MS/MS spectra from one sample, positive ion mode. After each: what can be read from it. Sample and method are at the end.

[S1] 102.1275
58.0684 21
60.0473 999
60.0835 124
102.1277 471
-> Ion formula probably C6H16N+. Observed at 1.5 min.

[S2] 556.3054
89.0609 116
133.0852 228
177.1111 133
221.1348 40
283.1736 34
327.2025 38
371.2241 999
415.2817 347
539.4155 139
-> Ion formula probably C28H47NO8P+. Observed at 1.5 min.
Fragment ions: 371.2241 C26H29NO+•

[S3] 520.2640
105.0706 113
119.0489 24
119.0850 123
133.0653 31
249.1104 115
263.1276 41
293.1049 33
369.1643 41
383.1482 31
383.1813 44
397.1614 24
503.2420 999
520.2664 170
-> Ion formula probably C31H38NO6+. Observed at 1.7 min.
Fragment ions: 105.0706 C8H9+ | 119.0850 C9H11+ | 249.1104 C14H17O4+ | 263.1276 C15H19O4+ | 503.2420 C31H35O6+ (NH3 lost) | 520.2664 C31H38NO6+ precursor

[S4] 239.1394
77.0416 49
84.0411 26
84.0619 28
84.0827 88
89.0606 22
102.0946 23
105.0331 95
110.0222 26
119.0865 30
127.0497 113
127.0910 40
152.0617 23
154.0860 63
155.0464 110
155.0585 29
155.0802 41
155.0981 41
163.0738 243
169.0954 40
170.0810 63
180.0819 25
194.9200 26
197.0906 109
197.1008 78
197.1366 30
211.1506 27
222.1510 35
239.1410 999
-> By mass alone: 170.0810 C8H12NO3+, 154.0860 C8H12NO2+, 127.0497 C5H7N2O2+. Observed at 1.5 min.

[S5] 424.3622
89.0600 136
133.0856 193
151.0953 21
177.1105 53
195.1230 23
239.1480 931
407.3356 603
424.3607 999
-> [M+NH4]+ of C22H46O6; probably Laureth-5, CCCCCCCCCCCCOCCOCCOCCOCCOCCO or a near isomer. Observed at 1.8 min.
Fragment ions: 239.1480 C10H23O6+ (C12H27N lost) | 407.3356 C22H47O6+ (NH3 lost) | 424.3607 C22H50NO6+ precursor
Possible structures for C22H46O6 [M+NH4]+ (probability): Laureth-5, CCCCCCCCCCCCOCCOCCOCCOCCOCCO: 0.78 | CCCCCCCCCCC(C)OCCOCCOCCOCCOCCO: 0.04 | none of these: 0.18

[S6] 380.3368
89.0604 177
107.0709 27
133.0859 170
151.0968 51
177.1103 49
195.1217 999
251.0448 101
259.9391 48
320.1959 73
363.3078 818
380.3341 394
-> [M+NH4]+ of C20H42O5; probably 3,6,9,12-Tetraoxatetracosan-1-ol, CCCCCCCCCCCCOCCOCCOCCOCCO or a near isomer. Observed at 1.9 min.
Fragment ions: 151.0968 C6H15O4+ | 195.1217 C8H19O5+ (C12H27N lost) | 363.3078 C20H43O5+ (NH3 lost) | 380.3341 C20H46NO5+ precursor
Possible structures for C20H42O5 [M+NH4]+ (probability): 3,6,9,12-Tetraoxatetracosan-1-ol, CCCCCCCCCCCCOCCOCCOCCOCCO: 0.79 | 2-[2-[2-[2-(3-methylundecoxy)ethoxy]ethoxy]ethoxy]ethanol, CCCCCCCCC(C)CCOCCOCCOCCOCCO: 0.04 | none of these: 0.17

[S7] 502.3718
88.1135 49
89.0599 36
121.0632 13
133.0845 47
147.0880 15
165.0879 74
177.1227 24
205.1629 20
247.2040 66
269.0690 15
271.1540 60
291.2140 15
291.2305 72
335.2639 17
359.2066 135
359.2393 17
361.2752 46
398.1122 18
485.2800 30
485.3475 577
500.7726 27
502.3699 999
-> By mass alone: 89.0599 C4H9O2+. Observed at 1.4 min.

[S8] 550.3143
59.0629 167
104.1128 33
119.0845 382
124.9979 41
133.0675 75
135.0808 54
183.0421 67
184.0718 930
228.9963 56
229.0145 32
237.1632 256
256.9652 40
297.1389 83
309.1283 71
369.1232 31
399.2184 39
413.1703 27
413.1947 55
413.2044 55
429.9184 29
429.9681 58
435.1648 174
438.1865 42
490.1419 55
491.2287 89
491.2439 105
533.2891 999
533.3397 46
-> Mass differences fit NH3 to 533.2891. By mass alone: 135.0808 C9H11O+, 119.0845 C9H11+. Ranked ion formulas (unconfirmed): C26H49NO9P+ 0.36. Observed at 1.8 min.

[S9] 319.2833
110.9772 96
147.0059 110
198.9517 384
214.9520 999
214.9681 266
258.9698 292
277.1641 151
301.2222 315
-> Ion formula probably C18H39O4+. Another ion of the same compound would help confirm this. Observed at 1.9 min.

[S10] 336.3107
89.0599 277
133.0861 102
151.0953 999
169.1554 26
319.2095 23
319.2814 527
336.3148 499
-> Tentatively Triethylene Glycol Monododecyl Ether, CCCCCCCCCCCCOCCOCCOCCO or a related isomer (C18H38O4, [M+NH4]+). This scan alone may not settle the call. Observed at 1.9 min.
Fragment ions: 151.0953 C6H15O4+ (C12H27N lost)
Possible structures for C18H38O4 [M+NH4]+ (probability): Triethylene Glycol Monododecyl Ether, CCCCCCCCCCCCOCCOCCOCCO: 0.64 | 2-[2-[2-(10-methylundecoxy)ethoxy]ethoxy]ethanol, CC(C)CCCCCCCCCOCCOCCOCCO: 0.05 | 2-[2-[2-(3-methylundecoxy)ethoxy]ethoxy]ethanol, CCCCCCCCC(C)CCOCCOCCOCCO: 0.04 | 2-[2-[2-(9-methylundecoxy)ethoxy]ethoxy]ethanol, CCC(C)CCCCCCCCOCCOCCOCCO: 0.03 | none of these: 0.24

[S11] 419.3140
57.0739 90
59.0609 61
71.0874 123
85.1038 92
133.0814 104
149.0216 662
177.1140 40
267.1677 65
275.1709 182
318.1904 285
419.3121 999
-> Ion C26H43O4+, likely [M+H]+ of C26H42O4; structure open. Observed at 1.5 min.

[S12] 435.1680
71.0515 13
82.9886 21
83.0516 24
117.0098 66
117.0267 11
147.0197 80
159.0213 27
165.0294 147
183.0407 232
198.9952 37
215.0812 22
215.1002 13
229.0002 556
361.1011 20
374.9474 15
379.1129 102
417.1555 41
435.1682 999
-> Ion formula probably C19H33O7P2+. This scan alone may not settle the call. Observed at 1.9 min.

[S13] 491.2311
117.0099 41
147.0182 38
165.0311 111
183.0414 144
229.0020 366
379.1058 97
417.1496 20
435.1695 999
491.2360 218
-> Ion formula probably C23H41O7P2+. Observed at 1.9 min.
Fragment ions: 165.0311 C5H10O4P+ | 229.0020 C5H11O6P2+ | 379.1058 C15H25O7P2+ (C8H16 lost) | 435.1695 C19H33O7P2+ (C4H8 lost) | 491.2360 C23H41O7P2+ precursor

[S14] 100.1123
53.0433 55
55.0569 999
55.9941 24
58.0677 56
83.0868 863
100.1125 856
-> Composition C6H14N+; not identified further. Observed at 1.5 min.

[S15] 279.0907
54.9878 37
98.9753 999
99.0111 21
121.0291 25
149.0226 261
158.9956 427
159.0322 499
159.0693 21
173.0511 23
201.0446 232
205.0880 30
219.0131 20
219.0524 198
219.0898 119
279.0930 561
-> Reads as metal adduct ion. Observed at 1.6 min.

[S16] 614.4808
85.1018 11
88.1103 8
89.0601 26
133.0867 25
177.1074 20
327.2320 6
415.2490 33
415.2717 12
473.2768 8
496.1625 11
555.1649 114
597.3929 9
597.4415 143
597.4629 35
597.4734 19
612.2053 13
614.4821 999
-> By mass alone: 89.0601 C4H9O2+, 85.1018 C6H13+. Often a marker: 89.0601 (polyethylene glycol unit); isomers are possible. Observed at 1.7 min.

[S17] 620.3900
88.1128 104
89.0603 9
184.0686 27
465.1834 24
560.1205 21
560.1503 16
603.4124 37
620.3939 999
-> Ion formula probably C31H59NO9P+. Observed at 1.8 min.

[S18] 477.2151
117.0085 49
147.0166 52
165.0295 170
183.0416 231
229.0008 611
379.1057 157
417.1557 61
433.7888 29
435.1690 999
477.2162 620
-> Ion formula probably C22H39O7P2+. Observed at 1.8 min.
Fragment ions: 229.0008 C5H11O6P2+ | 379.1057 C15H25O7P2+ (C7H14 lost) | 435.1690 C19H33O7P2+ (C3H6 lost) | 477.2162 C22H39O7P2+ precursor

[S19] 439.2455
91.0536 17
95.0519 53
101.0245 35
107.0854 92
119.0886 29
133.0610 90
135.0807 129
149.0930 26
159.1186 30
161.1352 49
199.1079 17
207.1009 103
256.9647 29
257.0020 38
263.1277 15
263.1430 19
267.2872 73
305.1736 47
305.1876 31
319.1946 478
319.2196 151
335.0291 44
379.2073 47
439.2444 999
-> By mass alone: 135.0807 C9H11O+, 107.0854 C8H11+. Observed at 1.9 min.

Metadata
Study organism: Homo sapiens
Title: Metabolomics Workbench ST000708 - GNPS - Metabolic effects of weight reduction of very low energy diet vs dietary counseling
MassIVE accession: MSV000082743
